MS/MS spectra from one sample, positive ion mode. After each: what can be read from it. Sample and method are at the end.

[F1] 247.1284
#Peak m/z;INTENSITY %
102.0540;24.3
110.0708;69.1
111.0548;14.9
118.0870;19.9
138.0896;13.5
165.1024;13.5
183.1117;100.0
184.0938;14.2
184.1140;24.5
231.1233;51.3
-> Likely formula C10H18N2O5 ([M+H]+, ion C10H19N2O5+). tR 1.3 min.

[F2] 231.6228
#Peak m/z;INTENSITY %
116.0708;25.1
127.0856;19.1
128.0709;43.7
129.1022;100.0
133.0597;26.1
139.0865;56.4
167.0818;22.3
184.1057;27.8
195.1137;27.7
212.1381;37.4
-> Unassigned. tR 1.0 min.

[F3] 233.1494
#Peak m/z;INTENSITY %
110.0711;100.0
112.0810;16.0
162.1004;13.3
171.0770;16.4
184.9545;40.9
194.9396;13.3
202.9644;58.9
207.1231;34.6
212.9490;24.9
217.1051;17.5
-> Best ion formula, uncertain: C10H21N2O4+. A better scan would help confirm this. Much of the strong signal is not assigned to this ion. tR 1.3 min.

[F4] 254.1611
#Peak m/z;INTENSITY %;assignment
98.0606;5.4;
110.0716;5.7;C5H8N3+ (loss of C6H12N2O2)
125.0700;6.9;C6H9N2O+ (loss of C5H11N3O)
167.1176;23.6;C9H15N2O+ (loss of C2H5N3O)
194.1286;6.6;C10H16N3O+ (loss of CH4N2O)
195.1120;100.0;C10H15N2O2+ (loss of CH5N3)
196.1158;12.5;
254.1608;7.4;C11H20N5O2+ (precursor)
-> [M+H]+ of C11H19N5O2; a weak lead is Verpacamide A, NC(N)=NCCCC1NC(=O)C2CCCN2C1=O or something close to it. Estimated probability 0.58. tR 1.3 min.
Candidates for C11H19N5O2 [M+H]+, with the chance of each: Verpacamide A, NC(N)=NCCCC1NC(=O)C2CCCN2C1=O, p=0.58 | not listed, p=0.42

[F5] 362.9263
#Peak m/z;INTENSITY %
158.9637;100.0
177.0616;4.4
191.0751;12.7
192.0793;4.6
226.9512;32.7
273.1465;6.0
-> Likely salt cluster ion: C5HO6F6Na4+. Estimated probability 0.96. tR 0.9 min.

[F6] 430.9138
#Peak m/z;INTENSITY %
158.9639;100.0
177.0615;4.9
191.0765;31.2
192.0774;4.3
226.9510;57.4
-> Likely salt cluster ion: C6O6F9Na4+. Estimated probability 0.95. tR 0.9 min.

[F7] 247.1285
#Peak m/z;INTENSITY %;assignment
102.0543;14.4;C4H8NO2+ (loss of C6H11NO3)
110.0707;40.6;
111.0564;10.3;
118.0866;46.7;C5H12NO2+ (loss of C5H7NO3)
138.0910;23.2;C8H12NO+ (loss of C2H7NO4)
183.1120;100.0;C9H15N2O2+ (loss of CH2O2 + H2O)
184.1125;20.9;
221.1378;12.0;
229.1187;17.3;
231.1245;23.0;
-> Best ion formula, uncertain: C10H19N2O5+. A better scan would help confirm this. Estimated probability 0.73. tR 1.3 min.

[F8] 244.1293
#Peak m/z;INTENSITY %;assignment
110.0689;24.5;
112.0511;54.3;
130.0484;100.0;C5H8NO3+ (loss of C5H10N2O)
130.0847;25.0;C6H12NO2+ (loss of C4H6N2O2)
139.0860;31.7;C7H11N2O+ (loss of C3H7NO3)
147.0766;67.2;C5H11N2O3+ (loss of C5H7NO)
165.1032;22.9;
195.1131;19.4;
198.0865;22.0;C8H12N3O3+ (loss of C2H6O)
207.1132;17.6;
-> Likely Pro-Gln, NC(=O)CCC(NC(=O)C1CCCN1)C(=O)O or a close isomer (C10H17N3O4, [M+H]+). Likely class: Carboxylic acids and derivatives. A better scan would help confirm this. Estimated probability 0.71. tR 1.0 min.
Candidates for C10H17N3O4 [M+H]+, with the chance of each: Pro-Gln, NC(=O)CCC(NC(=O)C1CCCN1)C(=O)O, p=0.37 | not listed, p=0.63

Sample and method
Source: Staphylococcus aureus
Mass spectrometer: maXis
Strain: JE2
Material: culture supernatant
Extract: methanol-water (4:1)
Time: day 8
Treatment: monoculture
Medium: BHI broth, anaerobic
Study: C.acnes and S.aureus BHI coculture
